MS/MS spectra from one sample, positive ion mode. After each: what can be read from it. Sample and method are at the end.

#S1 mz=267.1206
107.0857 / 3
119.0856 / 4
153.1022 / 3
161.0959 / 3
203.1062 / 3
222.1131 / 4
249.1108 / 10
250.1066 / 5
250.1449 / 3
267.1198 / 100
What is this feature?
Losses from the precursor: H2O to 249.1108, CH2O2 + H2O to 203.1062. Small ions: 107.0857 C8H11+. Retention 253 s.

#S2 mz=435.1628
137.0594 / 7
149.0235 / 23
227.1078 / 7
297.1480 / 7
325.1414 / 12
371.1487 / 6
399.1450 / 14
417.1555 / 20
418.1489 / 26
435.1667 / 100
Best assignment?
Losses from the precursor: CH2O2 + H2O to 371.1487. Best ion formula, uncertain: C22H27O9+. A better scan would help confirm this. Retention 264 s.

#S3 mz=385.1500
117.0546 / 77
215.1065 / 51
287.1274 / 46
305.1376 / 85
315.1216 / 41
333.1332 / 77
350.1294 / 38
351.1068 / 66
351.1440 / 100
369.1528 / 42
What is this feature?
Best ion formula, uncertain: C18H25O9+. Another ion of the same compound would help confirm this. Retention 252 s.

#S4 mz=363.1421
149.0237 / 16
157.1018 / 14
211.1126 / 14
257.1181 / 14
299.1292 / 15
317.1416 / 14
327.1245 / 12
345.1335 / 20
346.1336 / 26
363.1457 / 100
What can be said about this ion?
Losses from the precursor: H2O to 345.1335. Best ion formula, uncertain: C19H23O7+. Retention 251 s.
Possible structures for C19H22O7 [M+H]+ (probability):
Nagilactone C, CC(C)c1oc(=O)cc2c1C(O)C1OC(=O)C3(C)C(O)C4OC4C2(C)C13, p=15%
Diosbulbin L, CC12CC(c3ccoc3)OC(=O)C1CC(=O)C1C(C(=O)O)CC(O)CC12, p=3%
Diosbulbin C, CC12CC(c3ccoc3)OC13CC(OC3=O)C1C(C(=O)O)CC(O)CC12, p=3%
something else, p=79%

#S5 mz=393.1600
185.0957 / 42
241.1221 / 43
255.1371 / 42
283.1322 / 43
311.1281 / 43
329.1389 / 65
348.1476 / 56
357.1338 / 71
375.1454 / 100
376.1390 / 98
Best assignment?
Likely metal adduct ion. Retention 252 s.

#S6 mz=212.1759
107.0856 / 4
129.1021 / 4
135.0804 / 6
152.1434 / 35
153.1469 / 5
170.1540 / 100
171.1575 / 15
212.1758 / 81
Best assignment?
Best ion formula, uncertain: C11H22N3O+. Another ion of the same compound would help confirm this. Retention 261 s.

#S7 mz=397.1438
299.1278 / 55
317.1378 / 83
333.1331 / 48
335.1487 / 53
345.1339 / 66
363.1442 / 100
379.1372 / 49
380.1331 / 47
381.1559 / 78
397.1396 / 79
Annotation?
Likely metal adduct ion. Retention 262 s.

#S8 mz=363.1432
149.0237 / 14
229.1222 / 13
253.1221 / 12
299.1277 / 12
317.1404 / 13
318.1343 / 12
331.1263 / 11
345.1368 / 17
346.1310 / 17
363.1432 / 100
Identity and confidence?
Losses from the precursor: CH2O2 + H2O to 299.1277. Fragment formulas: 317.1404 C18H21O5+, 149.0237 C8H5O3+. C19H23O7+; most likely C19H22O7 as [M+H]+. No structure assigned. Retention 263 s.
Possible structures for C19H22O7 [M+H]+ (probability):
Nagilactone C, CC(C)c1oc(=O)cc2c1C(O)C1OC(=O)C3(C)C(O)C4OC4C2(C)C13, p=26%
CC(CO)C1OC(=O)C=C2C3(C)CC4OC4C4(C)C(=O)OC(C34)C3OC213, p=6%
Diosbulbin C, CC12CC(c3ccoc3)OC13CC(OC3=O)C1C(C(=O)O)CC(O)CC12, p=4%
Gibberellin A21, C=C1CC23CC1(O)CCC2C12CCCC(C(=O)O)(C(=O)O1)C2C3C(=O)O, p=3%
something else, p=61%

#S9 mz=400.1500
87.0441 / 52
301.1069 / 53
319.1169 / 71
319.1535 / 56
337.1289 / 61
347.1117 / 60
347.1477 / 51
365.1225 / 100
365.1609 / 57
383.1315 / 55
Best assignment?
Likely metal adduct ion. Retention 261 s.

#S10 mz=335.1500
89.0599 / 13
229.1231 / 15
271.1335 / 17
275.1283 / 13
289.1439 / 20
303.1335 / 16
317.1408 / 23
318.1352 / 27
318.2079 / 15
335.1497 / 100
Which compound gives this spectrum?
Losses from the precursor: H2O to 317.1408, CH2O2 to 289.1439, C2H4O2 to 275.1283, CH2O2 + H2O to 271.1335. Best ion formula, uncertain: C18H23O6+. Retention 264 s.

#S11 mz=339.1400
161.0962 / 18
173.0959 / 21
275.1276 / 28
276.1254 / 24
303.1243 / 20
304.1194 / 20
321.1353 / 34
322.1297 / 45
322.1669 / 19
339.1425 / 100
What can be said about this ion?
Best ion formula, uncertain: C15H24NaO7+. This spectrum alone may not be enough to confirm it. Retention 255 s.

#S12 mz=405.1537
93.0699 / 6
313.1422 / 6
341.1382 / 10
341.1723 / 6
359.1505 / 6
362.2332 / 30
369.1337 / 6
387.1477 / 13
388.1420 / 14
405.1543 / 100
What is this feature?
Losses from the precursor: 2 H2O to 369.1337, CH2O2 to 359.1505, CH2O2 + H2O to 341.1382. Best ion formula, uncertain: C21H25O8+. Retention 260 s.

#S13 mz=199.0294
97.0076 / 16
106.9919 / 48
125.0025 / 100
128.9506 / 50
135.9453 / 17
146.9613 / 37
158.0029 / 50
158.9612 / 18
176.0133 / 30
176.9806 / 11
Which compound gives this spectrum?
Likely inorganic or metal-containing ion. A better scan would help confirm this. Retention 261 s.

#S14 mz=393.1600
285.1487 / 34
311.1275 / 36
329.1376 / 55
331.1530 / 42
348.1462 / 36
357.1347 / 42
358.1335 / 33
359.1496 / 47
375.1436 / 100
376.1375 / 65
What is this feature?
Likely metal adduct ion. Retention 258 s.

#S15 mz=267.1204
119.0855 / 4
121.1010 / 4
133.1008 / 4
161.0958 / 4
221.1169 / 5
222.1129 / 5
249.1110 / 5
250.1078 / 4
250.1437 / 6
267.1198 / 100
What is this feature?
Losses from the precursor: H2O to 249.1110. Small ions: 121.1010 C9H13+. Retention 259 s.

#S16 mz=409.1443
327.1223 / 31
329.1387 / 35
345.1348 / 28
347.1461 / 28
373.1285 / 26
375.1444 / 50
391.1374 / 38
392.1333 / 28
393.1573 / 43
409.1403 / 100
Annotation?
Unassigned. Retention 264 s.

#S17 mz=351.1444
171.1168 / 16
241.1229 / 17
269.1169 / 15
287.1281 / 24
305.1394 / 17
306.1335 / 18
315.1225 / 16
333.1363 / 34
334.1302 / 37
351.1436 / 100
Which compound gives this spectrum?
Losses from the precursor: 2 H2O to 315.1225, CH2O2 to 305.1394, CH2O2 + H2O to 287.1281. C18H23O7+; most likely C18H22O7 as [M+H]+. No structure assigned. Retention 260 s.

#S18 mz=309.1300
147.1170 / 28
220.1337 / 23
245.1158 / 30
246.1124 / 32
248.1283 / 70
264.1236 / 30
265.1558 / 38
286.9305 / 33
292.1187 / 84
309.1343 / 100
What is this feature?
Losses from the precursor: CH2O2 + H2O to 245.1158. Fragment formulas: 245.1158 C15H17O3+, 147.1170 C11H15+. Best ion formula, uncertain: C16H21O6+. Much of the strong signal is not assigned to this ion. Retention 257 s.

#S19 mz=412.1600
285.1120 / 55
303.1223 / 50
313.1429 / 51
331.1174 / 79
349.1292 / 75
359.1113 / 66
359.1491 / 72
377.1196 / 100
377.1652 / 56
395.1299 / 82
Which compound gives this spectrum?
C19H26NO9+; most likely C19H22O9 as [M+NH4]+. No structure assigned. Retention 254 s.

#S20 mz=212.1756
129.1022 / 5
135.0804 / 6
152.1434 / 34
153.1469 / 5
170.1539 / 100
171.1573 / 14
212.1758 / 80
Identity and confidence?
Best ion formula, uncertain: C11H22N3O+. A better scan would help confirm this. Retention 267 s.

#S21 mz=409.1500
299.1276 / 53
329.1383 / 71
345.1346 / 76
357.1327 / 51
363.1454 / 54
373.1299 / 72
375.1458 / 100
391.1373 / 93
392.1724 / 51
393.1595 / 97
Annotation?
Losses from the precursor: 2 H2O to 373.1299, CH2O2 to 363.1454, CH2O2 + H2O to 345.1346. Retention 258 s.

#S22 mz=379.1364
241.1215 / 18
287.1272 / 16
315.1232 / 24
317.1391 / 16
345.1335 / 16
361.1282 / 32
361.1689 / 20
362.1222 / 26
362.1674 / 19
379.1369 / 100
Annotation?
Losses from the precursor: H2O to 361.1282. C19H23O8+; most likely C19H22O8 as [M+H]+. No structure assigned. A better scan would help confirm this. Retention 253 s.

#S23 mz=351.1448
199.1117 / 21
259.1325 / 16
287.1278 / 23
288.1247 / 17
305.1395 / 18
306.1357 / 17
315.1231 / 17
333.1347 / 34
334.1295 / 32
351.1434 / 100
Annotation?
Losses from the precursor: H2O to 333.1347, 2 H2O to 315.1231, CH2O2 to 305.1395, CH2O2 + H2O to 287.1278. Best ion formula, uncertain: C18H23O7+. Retention 253 s.
Possible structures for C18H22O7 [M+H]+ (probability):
CCc1oc(=O)cc2c1CC1OC(=O)C3(C)C(O)C(O)C(O)C2(C)C13, p=10%
CC(C)c1oc(=O)cc2c1C(O)C1OC(=O)C3CC(O)C(O)C2(C)C31, p=4%
something else, p=86%

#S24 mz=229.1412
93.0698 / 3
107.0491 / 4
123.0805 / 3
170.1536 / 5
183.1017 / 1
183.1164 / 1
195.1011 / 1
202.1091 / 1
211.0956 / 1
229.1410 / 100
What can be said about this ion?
Ion formula C10H22NaO4+; adduct and structure open. Another ion of the same compound would help confirm this. Retention 266 s.

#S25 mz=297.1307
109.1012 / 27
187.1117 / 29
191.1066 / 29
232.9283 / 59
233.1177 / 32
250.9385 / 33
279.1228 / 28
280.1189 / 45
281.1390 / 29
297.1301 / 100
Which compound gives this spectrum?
Small ions: 109.1012 C8H13+. Retention 262 s.

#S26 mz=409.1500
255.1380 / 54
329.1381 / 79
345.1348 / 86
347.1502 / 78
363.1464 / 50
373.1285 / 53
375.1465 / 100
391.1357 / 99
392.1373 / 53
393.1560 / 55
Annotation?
Losses from the precursor: 2 H2O to 373.1285, CH2O2 to 363.1464, CH2O2 + H2O to 345.1348. Retention 252 s.

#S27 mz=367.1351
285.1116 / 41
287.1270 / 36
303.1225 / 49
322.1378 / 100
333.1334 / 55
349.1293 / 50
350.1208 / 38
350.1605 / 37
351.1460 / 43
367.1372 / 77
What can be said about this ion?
No annotation. Retention 259 s.

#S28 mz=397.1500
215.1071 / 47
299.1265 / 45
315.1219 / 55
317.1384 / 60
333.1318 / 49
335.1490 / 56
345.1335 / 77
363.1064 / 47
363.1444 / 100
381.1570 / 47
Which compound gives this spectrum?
Likely metal adduct ion. Retention 255 s.

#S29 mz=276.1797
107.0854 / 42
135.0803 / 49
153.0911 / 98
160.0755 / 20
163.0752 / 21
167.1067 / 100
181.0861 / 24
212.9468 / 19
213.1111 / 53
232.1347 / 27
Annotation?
Best ion formula, uncertain: C13H26NO5+. Retention 257 s.

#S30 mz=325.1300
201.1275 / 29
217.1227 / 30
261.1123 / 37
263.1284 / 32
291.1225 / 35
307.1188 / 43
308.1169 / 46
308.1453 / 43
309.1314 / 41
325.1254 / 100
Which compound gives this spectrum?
Reads as calcium adduct ion (CaC13H26O5Na+). Retention 262 s.

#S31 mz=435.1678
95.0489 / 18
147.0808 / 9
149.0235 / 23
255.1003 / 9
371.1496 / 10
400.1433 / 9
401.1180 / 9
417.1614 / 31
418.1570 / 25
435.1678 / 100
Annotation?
Best ion formula, uncertain: C22H27O9+. A better scan would help confirm this. Retention 254 s.

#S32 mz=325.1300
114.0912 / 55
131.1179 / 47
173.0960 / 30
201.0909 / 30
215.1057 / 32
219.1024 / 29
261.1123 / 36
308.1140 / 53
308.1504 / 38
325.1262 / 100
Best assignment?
Likely metal adduct ion. Retention 254 s.

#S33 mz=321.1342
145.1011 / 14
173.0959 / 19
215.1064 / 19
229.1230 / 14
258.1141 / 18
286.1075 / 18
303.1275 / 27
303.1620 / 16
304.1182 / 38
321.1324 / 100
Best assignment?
Losses from the precursor: C6H8O6 to 145.1011. Fragments: 215.1064 C14H15O2+, 173.0959 C12H13O+, 145.1011 C11H13+. C17H21O6+; most likely C17H20O6 as [M+H]+. No structure assigned. Retention 268 s.

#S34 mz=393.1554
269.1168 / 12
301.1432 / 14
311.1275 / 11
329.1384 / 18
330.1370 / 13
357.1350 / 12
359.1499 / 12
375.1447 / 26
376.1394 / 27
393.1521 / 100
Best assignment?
Losses from the precursor: H2O to 375.1447, 2 H2O to 357.1350, CH2O2 + H2O to 329.1384. Assigned ions: 375.1447 C20H23O7+, 329.1384 C19H21O5+. Best ion formula, uncertain: C20H25O8+. Retention 264 s.

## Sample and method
Source given for the study: environmental samples
MS platform: Q Exactive
Preparation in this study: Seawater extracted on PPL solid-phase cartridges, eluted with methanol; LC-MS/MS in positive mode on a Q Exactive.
Material: seawater dissolved organic matter
Method: positive mode
Extract: PPL solid-phase extraction
Study: Marine DOM Hawaii K-Bay Survey
